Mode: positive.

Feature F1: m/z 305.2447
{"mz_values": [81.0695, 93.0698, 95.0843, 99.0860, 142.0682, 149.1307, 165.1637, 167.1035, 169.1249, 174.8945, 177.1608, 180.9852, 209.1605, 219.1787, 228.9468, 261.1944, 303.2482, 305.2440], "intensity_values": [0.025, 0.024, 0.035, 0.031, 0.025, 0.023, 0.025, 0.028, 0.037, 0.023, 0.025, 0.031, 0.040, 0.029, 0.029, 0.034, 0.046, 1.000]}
Ion formula probably C18H34NaO2+. RT 616 s.

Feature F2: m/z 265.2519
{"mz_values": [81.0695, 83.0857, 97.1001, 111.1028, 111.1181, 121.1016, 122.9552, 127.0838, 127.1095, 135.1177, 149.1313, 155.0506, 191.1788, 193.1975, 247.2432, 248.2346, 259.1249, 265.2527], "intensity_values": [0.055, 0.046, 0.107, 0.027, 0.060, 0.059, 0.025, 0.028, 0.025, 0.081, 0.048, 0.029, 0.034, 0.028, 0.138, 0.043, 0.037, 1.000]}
Composition C18H33O+; not identified further. RT 618 s.

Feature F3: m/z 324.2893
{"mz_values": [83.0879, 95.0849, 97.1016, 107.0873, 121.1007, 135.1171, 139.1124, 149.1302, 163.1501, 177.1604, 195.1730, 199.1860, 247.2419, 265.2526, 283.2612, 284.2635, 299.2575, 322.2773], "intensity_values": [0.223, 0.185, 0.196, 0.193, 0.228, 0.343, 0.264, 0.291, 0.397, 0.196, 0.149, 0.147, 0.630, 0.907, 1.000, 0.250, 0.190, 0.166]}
Ion formula probably C20H38NO2+. A better scan would help confirm this. RT 620 s.

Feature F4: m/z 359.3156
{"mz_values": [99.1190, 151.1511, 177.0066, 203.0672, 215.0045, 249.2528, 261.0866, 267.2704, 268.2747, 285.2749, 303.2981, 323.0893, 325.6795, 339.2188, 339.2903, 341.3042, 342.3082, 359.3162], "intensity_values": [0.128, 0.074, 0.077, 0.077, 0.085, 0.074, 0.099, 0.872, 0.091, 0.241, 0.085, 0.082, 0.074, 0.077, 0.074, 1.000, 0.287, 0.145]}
Tentatively the lipid MG 18:0 (C21H42O4, [M+H]+). RT 623 s.

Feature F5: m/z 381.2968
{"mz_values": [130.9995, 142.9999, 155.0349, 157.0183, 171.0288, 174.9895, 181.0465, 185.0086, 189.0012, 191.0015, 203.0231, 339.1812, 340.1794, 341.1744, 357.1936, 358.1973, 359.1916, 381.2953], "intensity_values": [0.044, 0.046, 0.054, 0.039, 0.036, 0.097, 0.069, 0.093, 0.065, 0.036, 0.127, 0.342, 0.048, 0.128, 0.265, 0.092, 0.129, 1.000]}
Ion formula probably C21H42NaO4+. Another ion of the same compound would help confirm this. RT 624 s.

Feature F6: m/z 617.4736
{"mz_values": [140.0682, 177.1154, 315.2901, 319.2226, 320.2291, 321.1994, 321.2401, 322.2084, 322.2429, 334.2864, 339.1778, 354.1970, 477.9857, 559.4663, 601.4828, 614.4535, 615.4120, 617.4755], "intensity_values": [0.017, 0.013, 0.011, 0.172, 0.034, 0.014, 0.146, 0.014, 0.027, 0.020, 0.011, 0.017, 0.012, 0.013, 0.013, 0.032, 0.035, 1.000], "ann": ["", "", "C19H39O3+", "C18H32NaO3+", "", "", "C18H34NaO3+", "", "", "C22H38O2+•", "C16H28NaO6+", "", "", "C34H64NaO4+ (loss of C2H2O2)", "", "", "", "C36H66NaO6+ (precursor)"]}
Ion formula probably C36H66NaO6+. RT 625 s.

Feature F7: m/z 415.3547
{"mz_values": [97.1026, 111.1141, 123.0454, 123.0859, 125.1324, 151.0747, 152.0749, 177.0954, 191.0629, 191.1055, 205.1203, 396.3673, 397.3479, 413.2623, 413.3112, 413.3395, 413.3858, 415.3532], "intensity_values": [0.054, 0.073, 0.036, 0.042, 0.042, 1.000, 0.074, 0.074, 0.038, 0.458, 0.118, 0.040, 0.037, 0.057, 0.042, 0.056, 0.061, 0.134], "ann": ["", "", "", "", "C9H17+", "C9H11O2+", "", "", "", "C12H15O2+", "", "", "", "", "", "", "", "C28H47O2+ (precursor)"]}
Ion C28H47O2+, likely [M+H]+ of C28H46O2; structure open. A better scan would help confirm this. RT 625 s.
Possible structures for C28H46O2 [M+H]+ (probability): CC(=CCCC1(C)CCc2cc(O)c(C)c(C)c2O1)CCCC(C)CCCC(C)C: 10% | CC(C)=CCCC(C)CCCC(C)CCCC1(C)CCc2cc(O)c(C)c(C)c2O1: 9% | CC(C)=CCCC(C)CCCC(C)CCCC1(C)CCc2c(C)c(O)cc(C)c2O1: 8% | CC(=CCCC(C)CCCC1(C)CCc2cc(O)c(C)c(C)c2O1)CCCC(C)C: 8% | CC(=CCCC(C)CCCC1(C)CCc2c(C)c(O)cc(C)c2O1)CCCC(C)C: 7% | none of these: 58%

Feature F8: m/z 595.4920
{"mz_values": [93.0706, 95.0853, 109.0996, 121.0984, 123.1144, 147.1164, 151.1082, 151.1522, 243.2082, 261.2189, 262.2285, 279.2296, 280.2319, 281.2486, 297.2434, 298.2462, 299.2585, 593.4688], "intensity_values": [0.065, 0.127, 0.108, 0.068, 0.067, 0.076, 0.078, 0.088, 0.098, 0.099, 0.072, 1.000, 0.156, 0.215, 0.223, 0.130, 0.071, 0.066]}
Composition C36H67O6+; not identified further. A better scan would help confirm this. RT 628 s.

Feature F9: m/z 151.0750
{"mz_values": [123.0800, 126.9656, 132.0415, 151.0747], "intensity_values": [0.150, 0.048, 0.066, 1.000], "ann": ["C8H11O+ (loss of CO)", "", "", "C9H11O2+ (precursor)"]}
Ion C9H11O2+, likely [M+H]+ of C9H10O2; structure open. RT 629 s.
Possible structures for C9H10O2 [M+H]+ (probability): 5-ethylidene-4-prop-2-enylideneoxolan-3-one, C=CC=C1C(=O)COC1=CC: 10% | none of these: 90%

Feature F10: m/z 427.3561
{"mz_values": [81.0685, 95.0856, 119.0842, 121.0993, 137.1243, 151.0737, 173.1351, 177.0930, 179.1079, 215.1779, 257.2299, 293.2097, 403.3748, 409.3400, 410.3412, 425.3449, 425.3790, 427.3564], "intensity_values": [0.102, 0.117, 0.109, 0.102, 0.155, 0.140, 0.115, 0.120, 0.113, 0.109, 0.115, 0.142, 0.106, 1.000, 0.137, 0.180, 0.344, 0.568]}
Ion formula probably C29H47O2+. RT 631 s.

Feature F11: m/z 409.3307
{"mz_values": [85.1014, 99.1164, 127.1481, 151.0750, 163.0760, 165.0909, 177.0909, 179.1062, 205.1205, 233.1542, 251.1636, 265.1807, 279.1956, 293.2132, 307.2260, 321.2420, 391.3205, 409.3295], "intensity_values": [0.501, 0.384, 0.193, 0.330, 0.184, 0.451, 0.328, 0.194, 0.185, 0.168, 0.270, 0.261, 0.213, 0.201, 0.215, 0.214, 0.210, 1.000], "ann": ["C6H13+", "C7H15+", "C9H19+", "C9H11O2+", "C10H11O2+", "C10H13O2+", "C11H13O2+", "C11H15O2+", "", "", "C15H23O3+", "C16H25O3+", "C17H27O3+", "", "C19H31O3+", "C20H33O3+ (loss of C5H12O)", "C25H43O3+ (loss of H2O)", ""]}
Ion formula probably C25H45O4+. A better scan would help confirm this. RT 633 s.

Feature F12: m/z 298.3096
{"mz_values": [83.0234, 84.0832, 95.0874, 98.0957, 133.1047, 138.1350, 153.8445, 242.1216, 243.1260, 246.7338, 256.2625, 256.9082, 257.2688, 258.1520, 265.1287, 277.2641, 296.1618, 298.3108], "intensity_values": [0.020, 0.036, 0.020, 0.022, 0.026, 0.021, 0.031, 0.025, 0.025, 0.029, 0.857, 0.030, 0.108, 0.025, 0.026, 0.024, 0.026, 1.000], "ann": ["", "", "", "", "", "", "", "", "", "", "C16H34NO+ (loss of C3H6)", "", "", "", "", "", "", "C19H40NO+ (precursor)"]}
Ion C19H40NO+, likely [M+H]+ of C19H39NO; structure open. RT 636 s.

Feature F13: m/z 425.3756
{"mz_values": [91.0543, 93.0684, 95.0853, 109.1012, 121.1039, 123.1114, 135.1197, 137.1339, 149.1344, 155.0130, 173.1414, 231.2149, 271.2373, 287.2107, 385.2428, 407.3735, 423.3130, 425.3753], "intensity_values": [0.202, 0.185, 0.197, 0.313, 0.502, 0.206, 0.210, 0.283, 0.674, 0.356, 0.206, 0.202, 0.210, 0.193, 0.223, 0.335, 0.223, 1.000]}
Composition C30H49O+; not identified further. A better scan would help confirm this. Much of the strong signal is not assigned to this ion. RT 639 s.

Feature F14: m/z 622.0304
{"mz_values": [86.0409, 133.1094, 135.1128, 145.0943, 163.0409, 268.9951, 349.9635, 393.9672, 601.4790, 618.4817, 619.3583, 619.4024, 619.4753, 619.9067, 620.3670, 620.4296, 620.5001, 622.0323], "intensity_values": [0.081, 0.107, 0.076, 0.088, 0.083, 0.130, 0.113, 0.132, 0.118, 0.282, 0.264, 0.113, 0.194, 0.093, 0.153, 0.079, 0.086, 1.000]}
Small ions: 135.1128 C5H15N2O2+. RT 641 s.

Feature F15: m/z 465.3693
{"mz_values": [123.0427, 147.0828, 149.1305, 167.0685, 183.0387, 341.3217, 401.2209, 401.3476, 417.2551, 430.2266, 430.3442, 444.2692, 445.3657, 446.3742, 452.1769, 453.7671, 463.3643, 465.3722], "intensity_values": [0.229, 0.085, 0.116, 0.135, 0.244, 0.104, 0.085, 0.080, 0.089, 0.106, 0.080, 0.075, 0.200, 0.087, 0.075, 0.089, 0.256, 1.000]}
Ion formula probably C30H50NaO2+. Another ion of the same compound would help confirm this. RT 641 s.

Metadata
Instrument: maXis
Run details: run type: pooled QC
Title: CalTech murine model autism study
